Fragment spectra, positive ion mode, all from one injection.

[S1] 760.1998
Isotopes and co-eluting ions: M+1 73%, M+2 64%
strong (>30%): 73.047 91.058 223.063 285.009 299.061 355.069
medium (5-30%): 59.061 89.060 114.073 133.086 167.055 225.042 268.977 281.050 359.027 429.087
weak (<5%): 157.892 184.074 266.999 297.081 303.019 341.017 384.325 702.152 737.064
Small ions: 133.086 C6H13O3+, 89.060 C4H9O2+, 59.061 C2H7N2+. Retention 9.8 min. Collision energy 30.

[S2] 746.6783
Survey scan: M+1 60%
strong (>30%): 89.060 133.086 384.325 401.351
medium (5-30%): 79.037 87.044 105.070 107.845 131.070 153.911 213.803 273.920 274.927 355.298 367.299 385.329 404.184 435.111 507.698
Small ions: 133.086 C6H13O3+, 89.060 C4H9O2+, 87.044 C4H7O2+. Possible markers: 133.086 (polyethylene glycol unit), 89.060 (polyethylene glycol unit). Retention 9.8 min. Collision energy 30.

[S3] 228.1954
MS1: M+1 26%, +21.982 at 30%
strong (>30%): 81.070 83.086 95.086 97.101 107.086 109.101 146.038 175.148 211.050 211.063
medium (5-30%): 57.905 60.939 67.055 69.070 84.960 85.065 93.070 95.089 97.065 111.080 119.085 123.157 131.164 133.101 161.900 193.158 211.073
Composition C13H26NO2+; not identified further. Retention 9.9 min. Collision energy 30.

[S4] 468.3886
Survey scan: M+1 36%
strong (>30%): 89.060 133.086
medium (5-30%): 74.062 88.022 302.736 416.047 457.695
Best ion formula, uncertain: C24H54NO7+. Retention 9.9 min. Collision energy 30.
Possible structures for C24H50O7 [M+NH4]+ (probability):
- Hexaethylene glycol monododecyl ether, CCCCCCCCCCCCOCCOCCOCCOCCOCCOCCO 0.16
- something else 0.84

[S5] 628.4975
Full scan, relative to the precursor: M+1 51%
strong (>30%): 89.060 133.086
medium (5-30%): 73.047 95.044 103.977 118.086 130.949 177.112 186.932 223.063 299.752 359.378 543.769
[M+NH4]+ of C32H66O10; a weak lead is CCCCCCCCCCCCCCOCCOCCOCCOCCOCCOCCOCCOCCOCCO or something close to it. Class: Organooxygen compounds. Retention 9.8 min. Collision energy 30.
Possible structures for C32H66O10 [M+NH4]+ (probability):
- CCCCCCCCCCCCCCOCCOCCOCCOCCOCCOCCOCCOCCOCCO 0.37
- something else 0.63

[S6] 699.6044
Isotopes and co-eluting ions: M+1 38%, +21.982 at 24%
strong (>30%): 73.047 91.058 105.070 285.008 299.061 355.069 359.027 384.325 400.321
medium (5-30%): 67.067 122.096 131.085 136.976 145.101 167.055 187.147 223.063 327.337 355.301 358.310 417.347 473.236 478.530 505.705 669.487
Reads as siloxane background ion. Retention 9.9 min. Collision energy 30.

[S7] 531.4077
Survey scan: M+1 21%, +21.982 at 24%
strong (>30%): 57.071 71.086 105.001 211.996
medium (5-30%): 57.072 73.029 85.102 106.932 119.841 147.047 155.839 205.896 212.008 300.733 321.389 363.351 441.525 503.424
[M+H]+ of C30H58O5S; probably CCCCCCCCCCCCOC(=O)CCSCCC(=O)OCCCCCCC(O)CCCCC or a near isomer. Class: Carboxylic acids and derivatives. This scan alone may not settle the call. Retention 9.8 min. Collision energy 30.
Possible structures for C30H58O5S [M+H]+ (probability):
- Didodecyl 3,3'-sulphinylbispropionate, CCCCCCCCCCCCOC(=O)CC[S+]([O-])CCC(=O)OCCCCCCCCCCCC 0.30
- CCCCCCCCCCCCOC(=O)CCSCCC(=O)OCCCCCCC(O)CCCCC 0.04
- CCCCCCCCCCCCOC(=O)CCSCC(O)C(=O)OCCCCCCCCCCCC 0.03
- CC(C)CCCCCCCCCOC(=O)CC[S+]([O-])CCC(=O)OCCCCCCCCCC(C)C (in silico) 0.03
- something else 0.60

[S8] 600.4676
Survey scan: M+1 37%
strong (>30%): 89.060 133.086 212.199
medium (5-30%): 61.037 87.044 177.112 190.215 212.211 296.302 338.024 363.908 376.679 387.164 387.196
[M+NH4]+ of C30H62O10; probably Polidocanol, CCCCCCCCCCCCOCCOCCOCCOCCOCCOCCOCCOCCOCCO or a near isomer. Class: Organooxygen compounds. Retention 9.8 min. Collision energy 30.
Possible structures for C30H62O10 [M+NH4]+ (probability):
- Polidocanol, CCCCCCCCCCCCOCCOCCOCCOCCOCCOCCOCCOCCOCCO 0.87
- something else 0.13

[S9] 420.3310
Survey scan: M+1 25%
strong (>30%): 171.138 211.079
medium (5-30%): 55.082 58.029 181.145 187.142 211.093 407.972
Best ion formula, uncertain: C22H46NO6+. Some main peaks are unassigned, so the spectrum may be mixed. Retention 9.8 min. Collision energy 30.

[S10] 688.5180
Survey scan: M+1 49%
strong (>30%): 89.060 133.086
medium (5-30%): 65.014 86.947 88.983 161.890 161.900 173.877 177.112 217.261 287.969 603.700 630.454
Small ions: 133.086 C6H13O3+, 89.060 C4H9O2+. Possible markers: 133.086 (polyethylene glycol unit), 89.060 (polyethylene glycol unit). Retention 9.8 min. Collision energy 30.

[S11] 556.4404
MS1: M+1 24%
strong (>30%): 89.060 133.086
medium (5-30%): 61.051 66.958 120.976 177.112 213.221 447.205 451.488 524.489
[M+NH4]+ of C28H58O9; a weak lead is Octaethylene glycol monododecyl ether, CCCCCCCCCCCCOCCOCCOCCOCCOCCOCCOCCOCCO or something close to it. Class: Organooxygen compounds. Retention 9.8 min. Collision energy 30.
Possible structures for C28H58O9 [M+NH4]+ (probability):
- Octaethylene glycol monododecyl ether, CCCCCCCCCCCCOCCOCCOCCOCCOCCOCCOCCOCCO 0.41
- something else 0.59

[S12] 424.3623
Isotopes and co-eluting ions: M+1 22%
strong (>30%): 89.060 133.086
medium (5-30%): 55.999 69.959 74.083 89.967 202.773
[M+NH4]+ of C22H46O6; a weak lead is Laureth-5, CCCCCCCCCCCCOCCOCCOCCOCCOCCO or something close to it. Retention 9.9 min. Collision energy 30.
Possible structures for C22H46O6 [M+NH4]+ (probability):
- Laureth-5, CCCCCCCCCCCCOCCOCCOCCOCCOCCO 0.14
- something else 0.86

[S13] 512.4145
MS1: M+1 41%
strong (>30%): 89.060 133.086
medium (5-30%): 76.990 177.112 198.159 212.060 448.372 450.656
[M+NH4]+ of C26H54O8; a weak lead is Dodecylheptaglycol, CCCCCCCCCCCCOCCOCCOCCOCCOCCOCCOCCO or something close to it. Class: Organooxygen compounds. Retention 9.8 min. Collision energy 30.
Possible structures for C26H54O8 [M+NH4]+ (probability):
- Dodecylheptaglycol, CCCCCCCCCCCCOCCOCCOCCOCCOCCOCCOCCO 0.34
- something else 0.66

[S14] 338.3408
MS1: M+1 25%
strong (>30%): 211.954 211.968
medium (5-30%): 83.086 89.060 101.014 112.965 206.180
Small ions: 89.060 C4H9O2+, 83.086 C6H11+. Possible markers: 89.060 (polyethylene glycol unit). Retention 9.8 min. Collision energy 30.

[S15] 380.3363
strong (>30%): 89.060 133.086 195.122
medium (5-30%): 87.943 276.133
[M+NH4]+ of C20H42O5; a weak lead is 3,6,9,12-Tetraoxatetracosan-1-ol, CCCCCCCCCCCCOCCOCCOCCOCCO or something close to it. Class: Organooxygen compounds. Retention 9.8 min. Collision energy 30.
Possible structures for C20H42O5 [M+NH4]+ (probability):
- 3,6,9,12-Tetraoxatetracosan-1-ol, CCCCCCCCCCCCOCCOCCOCCOCCO 0.65
- something else 0.35

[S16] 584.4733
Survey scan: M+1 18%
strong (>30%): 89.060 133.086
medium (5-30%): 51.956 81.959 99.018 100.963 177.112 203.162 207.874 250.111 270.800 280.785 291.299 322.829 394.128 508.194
Best ion formula, uncertain: C30H66NO9+. This scan alone may not settle the call. Retention 9.8 min. Collision energy 30.
Possible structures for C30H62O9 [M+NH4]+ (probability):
- CCCCCCCCCCCCCCOCCOCCOCCOCCOCCOCCOCCOCCO 0.29
- something else 0.71

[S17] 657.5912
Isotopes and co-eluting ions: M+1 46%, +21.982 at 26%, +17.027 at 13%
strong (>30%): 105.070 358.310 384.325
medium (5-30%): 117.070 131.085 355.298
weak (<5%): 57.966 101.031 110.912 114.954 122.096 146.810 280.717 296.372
Best ion formula, uncertain: C42H77N2O3+. Retention 9.8 min. Collision energy 30.

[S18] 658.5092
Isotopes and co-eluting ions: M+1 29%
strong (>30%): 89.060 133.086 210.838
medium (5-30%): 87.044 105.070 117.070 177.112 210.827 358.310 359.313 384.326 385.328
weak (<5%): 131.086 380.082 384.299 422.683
Ion C33H72NO11+, likely [M+NH4]+ of C33H68O11; structure open. Retention 9.8 min. Collision energy 30.
Possible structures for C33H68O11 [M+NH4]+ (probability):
- C13-Alcohol-10-ethoxylate, CCCCCCCCCCCCCOCCOCCOCCOCCOCCOCCOCCOCCOCCOCCO 0.37
- something else 0.63

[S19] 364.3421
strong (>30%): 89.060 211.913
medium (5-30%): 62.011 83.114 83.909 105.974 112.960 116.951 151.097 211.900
Small ions: 151.097 C6H15O4+, 89.060 C4H9O2+. Possible markers: 89.060 (polyethylene glycol unit). Retention 9.9 min. Collision energy 30.

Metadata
Acquired on: Thermo Q Exactive HF-X Orbitrap
Method: reversed phase C30, polarity switching
Run type: pooled QC
Sample: chromatography: Reversed phase; Thermo Accucore C30 (150 x 2.1 mm, 2.6 µm); sample source: Plasma VLDL Fraction; material: Blood (plasma); sec fraction: QC Pool
Data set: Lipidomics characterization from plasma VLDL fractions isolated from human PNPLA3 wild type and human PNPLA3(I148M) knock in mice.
